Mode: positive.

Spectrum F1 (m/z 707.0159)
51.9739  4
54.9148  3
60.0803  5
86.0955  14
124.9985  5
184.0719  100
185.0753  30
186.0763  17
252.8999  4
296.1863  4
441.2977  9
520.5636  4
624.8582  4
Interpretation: By mass alone: 86.0955 C5H12N+, 60.0803 C3H10N+. RT 15.9 min.

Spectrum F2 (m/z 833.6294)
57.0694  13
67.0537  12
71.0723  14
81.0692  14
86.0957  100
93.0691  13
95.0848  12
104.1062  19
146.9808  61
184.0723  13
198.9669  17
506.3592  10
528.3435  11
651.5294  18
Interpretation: By mass alone: 104.1062 C5H14NO+, 95.0848 C7H11+, 93.0691 C7H9+, 86.0957 C5H12N+, 81.0692 C6H9+, 67.0537 C5H7+, 57.0694 C4H9+. RT 16.1 min.

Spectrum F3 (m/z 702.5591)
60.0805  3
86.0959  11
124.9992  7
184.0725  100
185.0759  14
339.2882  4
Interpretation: Likely the lipid SM 34:2;O2 (C39H77N2O6P, [M+H]+). What was isolated is the M+1 isotope of that ion. (p = 0.81). RT 15.8 min.

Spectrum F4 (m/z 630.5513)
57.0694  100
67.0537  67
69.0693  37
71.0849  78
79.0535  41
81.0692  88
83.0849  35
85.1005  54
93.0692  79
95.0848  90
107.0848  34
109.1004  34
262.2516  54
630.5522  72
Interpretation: Tentative composition C41H73O4+. What was isolated is the M+1 isotope of that ion. (p = 0.56). RT 16.3 min.

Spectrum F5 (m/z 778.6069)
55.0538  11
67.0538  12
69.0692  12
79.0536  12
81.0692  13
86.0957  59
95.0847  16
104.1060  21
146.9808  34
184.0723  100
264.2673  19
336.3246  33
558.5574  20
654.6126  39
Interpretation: By mass alone: 104.1060 C5H14NO+, 95.0847 C7H11+, 86.0957 C5H12N+, 81.0692 C6H9+, 79.0536 C6H7+, 69.0692 C5H9+, 67.0538 C5H7+, 55.0538 C4H7+. RT 16.4 min.

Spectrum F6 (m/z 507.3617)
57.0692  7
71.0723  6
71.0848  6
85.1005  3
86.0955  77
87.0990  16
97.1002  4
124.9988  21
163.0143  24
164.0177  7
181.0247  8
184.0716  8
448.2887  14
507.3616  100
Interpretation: Tentative composition C26H53NO6P+. What was isolated is the M+1 isotope of that ion. (p = 0.73). RT 15.0 min.

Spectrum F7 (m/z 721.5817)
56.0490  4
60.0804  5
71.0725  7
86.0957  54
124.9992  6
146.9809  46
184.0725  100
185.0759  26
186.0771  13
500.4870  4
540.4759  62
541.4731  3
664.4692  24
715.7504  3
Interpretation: Tentative composition C39H82N2O7P+. (p = 0.61). RT 16.0 min.
Assigned peaks: 60.0804 C3H10N+; 86.0957 C5H12N+; 124.9992 C2H6O4P+; 184.0725 C5H15NO4P+

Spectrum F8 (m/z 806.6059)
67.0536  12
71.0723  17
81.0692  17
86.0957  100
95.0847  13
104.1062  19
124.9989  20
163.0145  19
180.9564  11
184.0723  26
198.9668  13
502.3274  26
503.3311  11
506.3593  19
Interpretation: By mass alone: 104.1062 C5H14NO+, 95.0847 C7H11+, 86.0957 C5H12N+, 81.0692 C6H9+, 67.0536 C5H7+. RT 15.4 min.

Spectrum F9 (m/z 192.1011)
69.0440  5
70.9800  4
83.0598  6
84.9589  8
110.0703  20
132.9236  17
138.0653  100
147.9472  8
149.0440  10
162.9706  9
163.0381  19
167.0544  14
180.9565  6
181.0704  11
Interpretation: Tentative composition C11H14NO2+. This spectrum alone may not be enough to confirm it. Some main peaks are unassigned, so the spectrum may be mixed. RT 15.9 min.

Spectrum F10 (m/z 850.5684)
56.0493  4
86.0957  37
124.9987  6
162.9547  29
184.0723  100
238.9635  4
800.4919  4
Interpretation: A weak lead: PC 38:3, C46H86NO8P, [M+K]+. Another ion of the same compound would help confirm this. (p = 0.61). RT 16.1 min.
Assigned peaks: 86.0957 C5H12N+; 162.9547 C2H5KO4P+

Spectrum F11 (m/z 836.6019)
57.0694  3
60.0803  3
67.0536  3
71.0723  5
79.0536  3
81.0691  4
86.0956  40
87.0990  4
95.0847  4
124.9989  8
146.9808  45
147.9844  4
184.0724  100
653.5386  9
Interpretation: A weak lead: PC 40:6, C48H84NO8P, [M+H]+. What was isolated is the M+2 isotope of that ion. (p = 0.56). RT 16.1 min.

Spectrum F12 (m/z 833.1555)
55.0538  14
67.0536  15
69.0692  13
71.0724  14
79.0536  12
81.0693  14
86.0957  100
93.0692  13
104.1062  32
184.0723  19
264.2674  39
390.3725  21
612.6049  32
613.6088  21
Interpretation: By mass alone: 104.1062 C5H14NO+, 93.0692 C7H9+, 86.0957 C5H12N+, 81.0693 C6H9+, 79.0536 C6H7+, 69.0692 C5H9+, 67.0536 C5H7+, 55.0538 C4H7+. RT 15.7 min.

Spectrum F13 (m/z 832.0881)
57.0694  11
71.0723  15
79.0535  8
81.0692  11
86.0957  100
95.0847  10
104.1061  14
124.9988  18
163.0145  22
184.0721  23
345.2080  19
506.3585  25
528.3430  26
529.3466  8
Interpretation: By mass alone: 104.1061 C5H14NO+, 95.0847 C7H11+, 86.0957 C5H12N+, 81.0692 C6H9+, 79.0535 C6H7+, 57.0694 C4H9+. RT 16.1 min.

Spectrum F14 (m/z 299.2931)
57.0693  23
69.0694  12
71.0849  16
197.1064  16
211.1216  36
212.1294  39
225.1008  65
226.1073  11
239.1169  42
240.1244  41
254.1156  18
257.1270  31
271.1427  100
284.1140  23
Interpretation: Tentative composition C19H39O2+. This spectrum alone may not be enough to confirm it. RT 15.3 min.

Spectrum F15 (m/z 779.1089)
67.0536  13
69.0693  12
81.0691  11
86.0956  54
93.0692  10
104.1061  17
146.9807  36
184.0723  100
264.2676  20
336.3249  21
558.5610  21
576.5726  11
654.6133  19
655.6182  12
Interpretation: By mass alone: 104.1061 C5H14NO+, 93.0692 C7H9+, 86.0956 C5H12N+, 81.0691 C6H9+, 69.0693 C5H9+, 67.0536 C5H7+. RT 16.4 min.

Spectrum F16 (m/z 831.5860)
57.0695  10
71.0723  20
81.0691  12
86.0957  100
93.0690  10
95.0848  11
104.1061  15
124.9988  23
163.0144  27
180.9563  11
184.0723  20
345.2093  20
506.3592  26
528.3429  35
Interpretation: By mass alone: 104.1061 C5H14NO+, 95.0848 C7H11+, 93.0690 C7H9+, 86.0957 C5H12N+, 81.0691 C6H9+, 57.0695 C4H9+. RT 16.1 min.

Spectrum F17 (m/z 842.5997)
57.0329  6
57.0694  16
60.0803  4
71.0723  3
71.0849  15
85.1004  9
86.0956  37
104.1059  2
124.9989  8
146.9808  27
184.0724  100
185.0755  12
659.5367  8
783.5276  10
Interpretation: Tentative composition C48H86NNaO7P+. Another ion of the same compound would help confirm this. (p = 0.86). RT 16.4 min.
Assigned peaks: 57.0329 C3H5O+; 57.0694 C4H9+; 71.0849 C5H11+; 85.1004 C6H13+; 86.0956 C5H12N+; 146.9808 C2H5NaO4P+; 659.5367 C45H71O3+

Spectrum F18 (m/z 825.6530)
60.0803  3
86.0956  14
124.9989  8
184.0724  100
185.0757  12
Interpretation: Likely the lipid PC O-40:4 (C48H90NO7P, [M+H]+). What was isolated is the M+1 isotope of that ion. (p = 0.85). RT 16.5 min.

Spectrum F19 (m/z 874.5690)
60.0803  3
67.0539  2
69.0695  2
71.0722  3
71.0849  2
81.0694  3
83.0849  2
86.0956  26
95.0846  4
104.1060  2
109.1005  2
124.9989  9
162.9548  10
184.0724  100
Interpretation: A weak lead: PC 40:5, C48H86NO8P, [M+K]+. Another ion of the same compound would help confirm this. (p = 0.55). RT 15.6 min.
Assigned peaks: 86.0956 C5H12N+; 162.9548 C2H5KO4P+

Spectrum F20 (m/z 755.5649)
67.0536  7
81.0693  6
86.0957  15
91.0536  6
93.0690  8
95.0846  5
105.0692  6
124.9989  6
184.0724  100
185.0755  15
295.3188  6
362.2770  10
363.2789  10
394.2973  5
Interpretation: Tentative composition C40H81N2NaO7P+. Another ion of the same compound would help confirm this. (p = 0.53). RT 16.4 min.
Assigned peaks: 67.0536 C5H7+; 81.0693 C6H9+; 86.0957 C5H12N+; 91.0536 C7H7+; 93.0690 C7H9+; 95.0846 C7H11+; 105.0692 C8H9+

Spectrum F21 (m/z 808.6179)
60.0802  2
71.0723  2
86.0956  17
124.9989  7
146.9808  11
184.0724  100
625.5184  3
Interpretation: Tentative composition C47H87NO7P+. RT 15.9 min.
Assigned peaks: 86.0956 C5H12N+; 124.9989 C2H6O4P+; 184.0724 C5H15NO4P+

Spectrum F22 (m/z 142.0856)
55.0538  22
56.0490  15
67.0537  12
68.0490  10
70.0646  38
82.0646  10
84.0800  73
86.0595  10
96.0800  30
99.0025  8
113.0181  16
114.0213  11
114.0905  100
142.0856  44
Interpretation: Ion C7H12NO2+, likely [M+H]+ of C7H11NO2; structure open. (p = 0.86). RT 15.8 min.
Ranked candidates for C7H11NO2 [M+H]+: 3,5,6,7,8,8a-hexahydro-[1,3]oxazolo[3,4-a]pyridin-1-one, O=C1OCN2CCCCC12, p=19%; 4-prop-2-enylmorpholin-3-one, C=CCN1CCOCC1=O, p=12%; 6,7,8,8a-tetrahydro-1H-pyrrolo[2,1-c][1,4]oxazin-4-one, O=C1COCC2CCCN12, p=9%; something else, p=60%
Assigned peaks: 55.0538 C4H7+; 56.0490 C3H6N+; 67.0537 C5H7+; 68.0490 C4H6N+; 70.0646 C4H8N+; 82.0646 C5H8N+; 84.0800 C5H10N+; 86.0595 C4H8NO+; 96.0800 C6H10N+; 114.0905 C6H12NO+; 142.0856 C7H12NO2+ (precursor)

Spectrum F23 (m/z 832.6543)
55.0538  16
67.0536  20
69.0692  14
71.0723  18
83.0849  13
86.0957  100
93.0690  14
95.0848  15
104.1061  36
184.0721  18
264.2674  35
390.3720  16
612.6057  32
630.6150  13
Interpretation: By mass alone: 104.1061 C5H14NO+, 95.0848 C7H11+, 93.0690 C7H9+, 86.0957 C5H12N+, 83.0849 C6H11+, 69.0692 C5H9+, 67.0536 C5H7+, 55.0538 C4H7+. RT 15.7 min.

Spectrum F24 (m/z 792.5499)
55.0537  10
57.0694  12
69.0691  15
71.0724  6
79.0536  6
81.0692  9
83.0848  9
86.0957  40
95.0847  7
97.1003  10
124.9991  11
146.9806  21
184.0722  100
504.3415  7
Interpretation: Tentative composition C43H80NNaO8P+. Likely class: Glycerophospholipids. (p = 0.66). RT 15.0 min.
Assigned peaks: 55.0537 C4H7+; 57.0694 C4H9+; 69.0691 C5H9+; 79.0536 C6H7+; 81.0692 C6H9+; 83.0848 C6H11+; 86.0957 C5H12N+; 95.0847 C7H11+; 97.1003 C7H13+; 146.9806 C2H5NaO4P+; 504.3415 C26H51NO6P+

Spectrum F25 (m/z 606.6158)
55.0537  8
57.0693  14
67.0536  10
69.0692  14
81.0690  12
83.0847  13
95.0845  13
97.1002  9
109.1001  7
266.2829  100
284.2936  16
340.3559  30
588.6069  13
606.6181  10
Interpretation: Ion formula C40H80NO2+; adduct and structure open. This scan alone may not settle the call. (p = 0.92). RT 16.4 min.
Assigned peaks: 55.0537 C4H7+; 57.0693 C4H9+; 67.0536 C5H7+; 69.0692 C5H9+; 81.0690 C6H9+; 83.0847 C6H11+; 95.0845 C7H11+; 97.1002 C7H13+; 109.1001 C8H13+; 266.2829 C18H36N+; 284.2936 C18H38NO+; 340.3559 C22H46NO+; 606.6181 C40H80NO2+ (precursor)

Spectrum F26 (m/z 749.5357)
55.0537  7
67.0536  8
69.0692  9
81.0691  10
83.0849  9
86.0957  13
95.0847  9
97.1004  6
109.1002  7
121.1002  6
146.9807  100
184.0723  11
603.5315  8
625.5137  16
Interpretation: By mass alone: 121.1002 C9H13+, 109.1002 C8H13+, 97.1004 C7H13+, 95.0847 C7H11+, 86.0957 C5H12N+, 83.0849 C6H11+, 81.0691 C6H9+, 69.0692 C5H9+, 67.0536 C5H7+, 55.0537 C4H7+. RT 15.0 min.

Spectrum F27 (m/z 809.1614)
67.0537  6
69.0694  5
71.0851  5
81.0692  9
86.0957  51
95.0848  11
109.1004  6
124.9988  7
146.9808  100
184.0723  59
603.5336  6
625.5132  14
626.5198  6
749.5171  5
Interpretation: By mass alone: 109.1004 C8H13+, 95.0848 C7H11+, 86.0957 C5H12N+, 81.0692 C6H9+, 71.0851 C5H11+, 69.0694 C5H9+, 67.0537 C5H7+. RT 15.1 min.

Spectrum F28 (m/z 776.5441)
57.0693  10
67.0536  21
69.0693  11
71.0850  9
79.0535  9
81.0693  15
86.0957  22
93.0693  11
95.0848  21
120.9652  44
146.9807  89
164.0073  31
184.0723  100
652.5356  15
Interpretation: By mass alone: 95.0848 C7H11+, 93.0693 C7H9+, 86.0957 C5H12N+, 81.0693 C6H9+, 79.0535 C6H7+, 71.0850 C5H11+, 69.0693 C5H9+, 67.0536 C5H7+, 57.0693 C4H9+. RT 16.4 min.

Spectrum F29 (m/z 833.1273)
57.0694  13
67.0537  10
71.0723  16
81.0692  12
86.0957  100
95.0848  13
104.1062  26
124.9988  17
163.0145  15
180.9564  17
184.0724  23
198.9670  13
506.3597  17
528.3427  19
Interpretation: By mass alone: 104.1062 C5H14NO+, 95.0848 C7H11+, 86.0957 C5H12N+, 81.0692 C6H9+, 67.0537 C5H7+, 57.0694 C4H9+. RT 16.1 min.

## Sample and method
Source: Homo sapiens
Acquired on: Orbitrap Fusion Lumos
Preparation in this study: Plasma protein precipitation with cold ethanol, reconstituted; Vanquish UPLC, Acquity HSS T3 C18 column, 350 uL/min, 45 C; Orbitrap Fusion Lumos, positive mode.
Material: plasma (NIST RM 8231 suite)
Method: C18 HSS T3, positive mode
Extract: cold ethanol protein precipitation
Group: suite 2 material A
Dataset: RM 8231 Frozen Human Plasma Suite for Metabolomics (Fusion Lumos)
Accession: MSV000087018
